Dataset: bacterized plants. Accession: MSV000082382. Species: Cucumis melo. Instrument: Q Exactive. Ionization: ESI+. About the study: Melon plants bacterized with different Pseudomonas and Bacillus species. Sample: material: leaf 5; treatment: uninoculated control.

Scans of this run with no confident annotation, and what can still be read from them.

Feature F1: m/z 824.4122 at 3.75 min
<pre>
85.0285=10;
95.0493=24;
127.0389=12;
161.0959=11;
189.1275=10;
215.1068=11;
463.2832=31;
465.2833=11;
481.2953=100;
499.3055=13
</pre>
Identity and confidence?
Low-mass fragments fit 127.0389 C6H7O3+, 95.0493 C6H7O+, 85.0285 C4H5O2+.

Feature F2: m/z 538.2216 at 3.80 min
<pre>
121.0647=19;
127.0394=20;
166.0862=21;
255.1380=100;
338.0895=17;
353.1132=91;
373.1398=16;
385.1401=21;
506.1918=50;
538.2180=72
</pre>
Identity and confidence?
Low-mass fragments fit 127.0394 C6H7O3+, 121.0647 C8H9O+.

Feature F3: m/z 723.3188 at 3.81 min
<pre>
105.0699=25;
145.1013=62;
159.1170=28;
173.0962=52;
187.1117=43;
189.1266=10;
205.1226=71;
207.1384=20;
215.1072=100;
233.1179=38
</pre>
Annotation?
Low-mass fragments fit 159.1170 C12H15+, 145.1013 C11H13+, 105.0699 C8H9+.

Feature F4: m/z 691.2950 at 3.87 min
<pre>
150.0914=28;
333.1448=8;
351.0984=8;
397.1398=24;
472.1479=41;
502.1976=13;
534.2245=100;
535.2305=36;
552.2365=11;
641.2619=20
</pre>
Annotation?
Low-mass fragments fit 150.0914 C9H12NO+.

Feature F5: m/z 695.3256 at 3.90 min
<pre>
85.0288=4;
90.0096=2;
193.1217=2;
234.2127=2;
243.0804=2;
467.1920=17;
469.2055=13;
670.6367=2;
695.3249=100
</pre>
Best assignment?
Tentative composition C33H52NaO14+.
Peaks:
  695.3249 precursor
  467.1920 C23H31O10+
  243.0804 C18H11O+
  193.1217 C12H17O2+
  85.0288 C4H5O2+

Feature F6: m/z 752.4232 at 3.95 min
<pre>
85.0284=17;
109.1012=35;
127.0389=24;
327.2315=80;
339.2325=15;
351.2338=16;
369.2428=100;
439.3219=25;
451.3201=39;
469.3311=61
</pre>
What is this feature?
Likely formula C39H58O13 ([M+NH4]+, ion C39H62NO13+). A better scan would help confirm this.
Peaks:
  469.3311 C30H45O4+
  451.3201 C30H43O3+
  439.3219 C29H43O3+
  369.2428 C24H33O3+
  339.2325 C23H31O2+
  327.2315 C22H31O2+
  127.0389 C6H7O3+
  109.1012 C8H13+
  85.0284 C4H5O2+

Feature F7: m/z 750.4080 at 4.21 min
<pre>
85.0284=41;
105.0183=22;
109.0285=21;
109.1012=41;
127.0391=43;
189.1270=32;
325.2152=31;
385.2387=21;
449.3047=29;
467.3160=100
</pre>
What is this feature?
Likely formula C39H56O13 ([M+NH4]+, ion C39H60NO13+).
Peaks:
  467.3160 C30H43O4+
  449.3047 C30H41O3+
  385.2387 C24H33O4+
  325.2152 C22H29O2+
  189.1270 C13H17O+
  127.0391 C6H7O3+
  109.1012 C8H13+
  109.0285 C6H5O2+
  105.0183 C3H5O4+
  85.0284 C4H5O2+
Candidates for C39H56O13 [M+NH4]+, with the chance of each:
  CC(C)=CC1CC(C)(O)C2C(CC3(C)C4CC=C5C(CC(OC6OC(COC(=O)CC(=O)O)C(O)C(O)C6O)C(=O)C5(C)C)C4(C)C(=O)CC23C)O1 (in silico), p=17%
  not listed, p=83%

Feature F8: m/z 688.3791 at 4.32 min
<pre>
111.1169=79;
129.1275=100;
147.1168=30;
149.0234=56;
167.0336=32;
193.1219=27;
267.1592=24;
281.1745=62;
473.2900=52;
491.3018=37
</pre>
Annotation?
Low-mass fragments fit 147.1168 C11H15+, 129.1275 C8H17O+, 111.1169 C8H15+.

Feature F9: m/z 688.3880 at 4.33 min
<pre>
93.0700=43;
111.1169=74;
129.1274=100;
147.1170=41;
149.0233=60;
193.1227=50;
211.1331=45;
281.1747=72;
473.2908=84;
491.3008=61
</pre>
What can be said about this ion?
Likely formula C34H54O13 ([M+NH4]+, ion C34H58NO13+). A better scan would help confirm this.
Peaks:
  491.3008 C28H43O7+
  281.1747 C16H25O4+
  211.1331 C12H19O3+
  193.1227 C12H17O2+
  149.0233 C8H5O3+
  147.1170 C11H15+
  129.1274 C8H17O+
  111.1169 C8H15+
  93.0700 C7H9+

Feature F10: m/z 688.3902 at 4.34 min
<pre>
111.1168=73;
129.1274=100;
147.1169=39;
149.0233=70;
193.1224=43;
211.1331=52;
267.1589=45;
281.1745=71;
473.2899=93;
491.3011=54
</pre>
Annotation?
Likely formula C34H54O13 ([M+NH4]+, ion C34H58NO13+). A better scan would help confirm this.
Peaks:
  491.3011 C28H43O7+
  281.1745 C16H25O4+
  267.1589 C15H23O4+
  211.1331 C12H19O3+
  193.1224 C12H17O2+
  149.0233 C8H5O3+
  147.1169 C11H15+
  129.1274 C8H17O+
  111.1168 C8H15+

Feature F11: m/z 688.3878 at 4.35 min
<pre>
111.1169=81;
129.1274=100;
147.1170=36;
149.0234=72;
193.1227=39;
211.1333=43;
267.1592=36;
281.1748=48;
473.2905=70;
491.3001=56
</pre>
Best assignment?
Tentative composition C34H58NO13+. A better scan would help confirm this.
Peaks:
  491.3001 C28H43O7+
  281.1748 C16H25O4+
  267.1592 C15H23O4+
  211.1333 C12H19O3+
  193.1227 C12H17O2+
  149.0234 C8H5O3+
  147.1170 C11H15+
  129.1274 C8H17O+
  111.1169 C8H15+

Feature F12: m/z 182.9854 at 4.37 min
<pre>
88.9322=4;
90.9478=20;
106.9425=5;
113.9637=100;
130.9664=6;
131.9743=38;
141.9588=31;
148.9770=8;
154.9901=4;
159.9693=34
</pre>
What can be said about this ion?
Reads as inorganic or metal-containing ion.

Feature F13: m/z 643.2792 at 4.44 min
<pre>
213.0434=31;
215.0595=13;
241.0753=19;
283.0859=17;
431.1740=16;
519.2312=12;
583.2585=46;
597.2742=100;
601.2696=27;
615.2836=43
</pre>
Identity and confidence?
Precursor loses CO to 615.2836, C2H2O to 601.2696, CH2O2 to 597.2742, C2H4O2 to 583.2585.

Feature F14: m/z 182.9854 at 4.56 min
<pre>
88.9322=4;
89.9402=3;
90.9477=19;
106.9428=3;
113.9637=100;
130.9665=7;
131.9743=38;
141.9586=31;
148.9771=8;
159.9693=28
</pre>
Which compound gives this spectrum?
Reads as inorganic or metal-containing ion.

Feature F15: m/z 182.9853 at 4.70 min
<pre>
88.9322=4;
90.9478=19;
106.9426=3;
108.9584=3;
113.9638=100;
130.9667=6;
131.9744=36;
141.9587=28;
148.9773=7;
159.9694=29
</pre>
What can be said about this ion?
Reads as inorganic or metal-containing ion.
